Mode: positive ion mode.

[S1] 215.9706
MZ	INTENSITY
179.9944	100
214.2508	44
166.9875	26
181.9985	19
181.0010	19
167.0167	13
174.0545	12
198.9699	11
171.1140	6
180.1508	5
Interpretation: Composition C8H7ClNS2+; not identified further. A better scan would help confirm this. Much of the strong signal is not assigned to this ion. Retention 5.7 min.

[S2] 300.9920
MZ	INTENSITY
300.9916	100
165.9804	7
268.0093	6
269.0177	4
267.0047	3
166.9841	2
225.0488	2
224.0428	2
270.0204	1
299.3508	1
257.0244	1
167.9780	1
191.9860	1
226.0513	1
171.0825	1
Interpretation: Composition C14H9N2S3+; not identified further. A better scan would help confirm this. Retention 6.9 min.

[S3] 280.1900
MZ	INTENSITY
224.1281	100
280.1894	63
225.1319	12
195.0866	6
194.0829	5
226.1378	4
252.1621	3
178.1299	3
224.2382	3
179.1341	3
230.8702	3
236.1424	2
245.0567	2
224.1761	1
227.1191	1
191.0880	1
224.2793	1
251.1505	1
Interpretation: Ion C16H26NO3+, likely [M+H]+ of C16H25NO3; structure open. A better scan would help confirm this. (p = 0.72). Retention 6.5 min.
Peak assignments: 280.1894 = C16H26NO3+ precursor | 224.1281 = C12H18NO3+ (C4H8 lost)

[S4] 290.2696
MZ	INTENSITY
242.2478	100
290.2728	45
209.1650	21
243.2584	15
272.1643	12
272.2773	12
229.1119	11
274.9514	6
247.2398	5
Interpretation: Tentative composition C16H36NO3+. A better scan would help confirm this. (p = 0.81). Retention 5.4 min.
Peak assignments: 242.2478 = C15H32NO+ (CH4O2 lost)

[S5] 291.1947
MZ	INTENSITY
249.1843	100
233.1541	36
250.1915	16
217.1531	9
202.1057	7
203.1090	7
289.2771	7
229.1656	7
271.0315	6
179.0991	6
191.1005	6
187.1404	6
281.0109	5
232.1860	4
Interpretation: Composition C18H27O3+; not identified further. A better scan would help confirm this. (p = 0.96). Retention 6.3 min.
Ranked candidates for C18H26O3 [M+H]+: Inocoterone acetate, CCC1=C2CCC3(C)C(OC(C)=O)CCC3C2CCC1=O 0.11 | none of these 0.89
Peak assignments: 250.1915 = C16H26O2+• | 249.1843 = C16H25O2+ (C2H2O lost) | 233.1541 = C15H21O2+ (C3H6O lost)

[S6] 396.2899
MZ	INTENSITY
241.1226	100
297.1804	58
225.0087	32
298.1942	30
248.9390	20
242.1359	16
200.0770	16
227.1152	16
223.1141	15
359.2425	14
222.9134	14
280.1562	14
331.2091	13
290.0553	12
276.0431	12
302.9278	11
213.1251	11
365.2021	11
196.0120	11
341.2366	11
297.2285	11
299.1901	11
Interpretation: Tentative composition C26H38NO2+. Much of the strong signal is not assigned to this ion. Retention 5.5 min.

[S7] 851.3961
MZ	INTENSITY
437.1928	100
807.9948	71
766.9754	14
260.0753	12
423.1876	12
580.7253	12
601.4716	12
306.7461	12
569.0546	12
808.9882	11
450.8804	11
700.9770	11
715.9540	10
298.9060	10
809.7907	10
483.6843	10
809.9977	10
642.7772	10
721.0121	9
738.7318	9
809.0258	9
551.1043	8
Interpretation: Tentative composition C48H60NaO12+. A better scan would help confirm this. Much of the strong signal is not assigned to this ion. Retention 5.9 min.

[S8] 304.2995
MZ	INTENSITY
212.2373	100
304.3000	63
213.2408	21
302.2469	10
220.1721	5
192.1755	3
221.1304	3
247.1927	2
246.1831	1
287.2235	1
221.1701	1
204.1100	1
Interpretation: Composition C21H38N+; not identified further. Class: Benzene and substituted derivatives. A better scan would help confirm this. (p = 0.94). Retention 6.5 min.
Peak assignments: 304.3000 = C21H38N+ precursor | 212.2373 = C14H30N+ (C7H8 lost)

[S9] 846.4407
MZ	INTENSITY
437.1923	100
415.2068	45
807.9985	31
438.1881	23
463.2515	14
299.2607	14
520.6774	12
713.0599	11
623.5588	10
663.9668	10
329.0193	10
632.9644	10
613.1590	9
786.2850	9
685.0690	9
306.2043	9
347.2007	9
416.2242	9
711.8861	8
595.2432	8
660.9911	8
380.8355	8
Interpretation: Tentative composition C48H64NO12+. Another ion of the same compound would help confirm this. Retention 5.8 min.

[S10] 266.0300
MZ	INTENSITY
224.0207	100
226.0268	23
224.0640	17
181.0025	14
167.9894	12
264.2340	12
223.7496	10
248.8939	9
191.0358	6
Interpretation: Tentatively 3-(1,3-Benzothiazol-2-ylthio)pentane-2,4-dione, CC(=O)C(Sc1nc2ccccc2s1)C(C)=O (C12H11NO2S2, [M+H]+). A better scan would help confirm this. (p = 0.69). Retention 6.1 min.
Ranked candidates for C12H11NO2S2 [M+H]+: 3-(1,3-Benzothiazol-2-ylthio)pentane-2,4-dione, CC(=O)C(Sc1nc2ccccc2s1)C(C)=O 0.69 | none of these 0.31
Peak assignments: 224.0207 = C10H10NOS2+ (C2H2O lost)

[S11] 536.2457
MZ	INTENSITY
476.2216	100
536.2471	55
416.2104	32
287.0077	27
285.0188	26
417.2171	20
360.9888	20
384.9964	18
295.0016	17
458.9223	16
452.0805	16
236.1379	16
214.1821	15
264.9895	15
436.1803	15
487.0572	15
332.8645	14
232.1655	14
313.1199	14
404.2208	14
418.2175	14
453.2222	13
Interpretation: Tentative composition C25H39NNaO10+. A better scan would help confirm this. Retention 5.7 min.

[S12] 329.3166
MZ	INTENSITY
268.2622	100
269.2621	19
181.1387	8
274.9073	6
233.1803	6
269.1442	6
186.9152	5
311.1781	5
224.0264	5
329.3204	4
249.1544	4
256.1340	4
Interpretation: Composition C19H41N2O2+; not identified further. A better scan would help confirm this. (p = 0.96). Retention 6.0 min.
Ranked candidates for C19H40N2O2 [M+H]+: N,N-dimethyl-3-(tetradecanoylamino)propan-1-amine oxide, CCCCCCCCCCCCCC(=O)NCCC[N+](C)(C)[O-] 0.28 | none of these 0.72
Peak assignments: 268.2622 = C17H34NO+ (C2H7NO lost)

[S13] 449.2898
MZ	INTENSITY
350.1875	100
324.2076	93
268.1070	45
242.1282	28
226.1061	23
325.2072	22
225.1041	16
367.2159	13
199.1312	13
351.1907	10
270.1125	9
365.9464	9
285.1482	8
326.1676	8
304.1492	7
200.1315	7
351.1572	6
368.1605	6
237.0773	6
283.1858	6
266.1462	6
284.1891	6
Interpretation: Ion C27H37N4O2+, likely [M+H]+ of C27H36N4O2; structure open. (p = 0.86). Retention 6.3 min.
Ranked candidates for C27H36N4O2 [M+H]+: O=C(Nc1ccc(Cc2ccc(NC(=O)NC3CCCCC3)cc2)cc1)NC1CCCCC1 0.56 | none of these 0.44
Peak assignments: 367.2159 = C26H27N2+ (CH10N2O2 lost) | 350.1875 = C21H24N3O2+ (C6H13N lost) | 324.2076 = C20H26N3O+ (C7H11NO lost) | 268.1070 = C15H14N3O2+ (C12H23N lost) | 242.1282 = C14H16N3O+ | 237.0773 = C13H9N4O+

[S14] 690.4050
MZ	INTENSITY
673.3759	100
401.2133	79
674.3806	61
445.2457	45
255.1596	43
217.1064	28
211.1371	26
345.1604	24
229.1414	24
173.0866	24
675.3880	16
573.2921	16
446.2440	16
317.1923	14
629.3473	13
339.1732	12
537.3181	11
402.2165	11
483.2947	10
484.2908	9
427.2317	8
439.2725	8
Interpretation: Composition C34H60NO13+; not identified further. A better scan would help confirm this. Retention 7.1 min.

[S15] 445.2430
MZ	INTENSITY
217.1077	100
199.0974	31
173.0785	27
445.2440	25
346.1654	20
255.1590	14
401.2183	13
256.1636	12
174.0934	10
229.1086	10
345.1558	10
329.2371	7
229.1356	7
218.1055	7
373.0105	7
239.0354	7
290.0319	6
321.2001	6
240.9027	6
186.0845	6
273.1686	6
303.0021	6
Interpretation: Tentative composition C22H37O9+. Another ion of the same compound would help confirm this. (p = 0.77). Retention 5.8 min.
Peak assignments: 445.2440 = C22H37O9+ precursor | 401.2183 = C20H33O8+ (C2H4O lost) | 345.1558 = C16H25O8+ (C6H12O lost) | 273.1686 = C14H25O5+ (C8H12O4 lost) | 255.1590 = C14H23O4+ (C8H14O5 lost) | 217.1077 = C10H17O5+

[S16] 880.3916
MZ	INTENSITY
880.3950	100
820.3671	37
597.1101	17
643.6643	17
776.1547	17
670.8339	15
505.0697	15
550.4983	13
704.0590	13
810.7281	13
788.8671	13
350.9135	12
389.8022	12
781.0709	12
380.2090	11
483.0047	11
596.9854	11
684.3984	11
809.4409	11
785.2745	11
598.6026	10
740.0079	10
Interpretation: Tentative composition C40H63O21+. What was isolated is the M+1 isotope of that ion. Retention 6.4 min.

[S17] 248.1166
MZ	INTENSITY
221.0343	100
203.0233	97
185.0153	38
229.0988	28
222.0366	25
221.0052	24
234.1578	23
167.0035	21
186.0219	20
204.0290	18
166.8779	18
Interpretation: Likely metal adduct ion. (p = 0.53). Retention 6.8 min.

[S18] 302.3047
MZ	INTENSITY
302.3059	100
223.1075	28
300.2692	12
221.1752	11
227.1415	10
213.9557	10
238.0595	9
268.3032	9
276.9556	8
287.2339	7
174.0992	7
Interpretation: Tentative composition C18H40NO2+. Retention 6.0 min.

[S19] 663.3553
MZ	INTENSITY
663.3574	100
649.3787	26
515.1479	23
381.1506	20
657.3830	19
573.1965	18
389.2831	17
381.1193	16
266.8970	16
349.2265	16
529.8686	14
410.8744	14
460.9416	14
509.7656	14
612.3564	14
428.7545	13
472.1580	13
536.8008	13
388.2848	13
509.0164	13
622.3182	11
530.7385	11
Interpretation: Tentative composition C30H56NaO14+. Another ion of the same compound would help confirm this. Much of the strong signal is not assigned to this ion. Retention 6.1 min.

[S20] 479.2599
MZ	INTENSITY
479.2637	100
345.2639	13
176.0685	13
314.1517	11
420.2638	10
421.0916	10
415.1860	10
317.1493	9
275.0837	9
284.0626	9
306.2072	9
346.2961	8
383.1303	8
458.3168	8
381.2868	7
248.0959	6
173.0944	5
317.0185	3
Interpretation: Tentative composition C24H40NaO8+. Another ion of the same compound would help confirm this. Retention 6.8 min.

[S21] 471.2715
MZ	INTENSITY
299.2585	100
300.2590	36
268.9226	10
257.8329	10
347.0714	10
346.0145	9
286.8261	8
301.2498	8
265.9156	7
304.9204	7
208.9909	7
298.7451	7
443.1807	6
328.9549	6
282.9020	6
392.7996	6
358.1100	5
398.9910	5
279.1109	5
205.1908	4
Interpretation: Tentative composition C26H40NaO6+. A better scan would help confirm this. (p = 0.79). Retention 6.1 min.
Peak assignments: 301.2498 = C19H34NaO+ (C7H6O5 lost) | 299.2585 = C18H35O3+ (C8H5NaO3 lost)

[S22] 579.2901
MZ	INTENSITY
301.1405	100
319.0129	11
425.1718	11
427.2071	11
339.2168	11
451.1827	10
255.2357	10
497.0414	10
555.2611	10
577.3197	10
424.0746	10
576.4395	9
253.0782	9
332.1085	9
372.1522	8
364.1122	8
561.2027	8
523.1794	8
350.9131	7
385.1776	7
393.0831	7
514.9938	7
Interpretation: Tentative composition C32H44NaO8+. A better scan would help confirm this. (p = 0.87). Retention 7.0 min.
Peak assignments: 427.2071 = C23H32NaO6+ (C9H12O2 lost) | 385.1776 = C24H26NaO3+ (C8H18O5 lost) | 339.2168 = C19H31O5+ | 301.1405 = C16H22NaO4+

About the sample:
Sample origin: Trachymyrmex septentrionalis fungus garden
Acquired on: maXis
Run details: method: C18 reversed phase, ESI, maXis Q-TOF; extract: dichloromethane/methanol; material: fungus garden
Title: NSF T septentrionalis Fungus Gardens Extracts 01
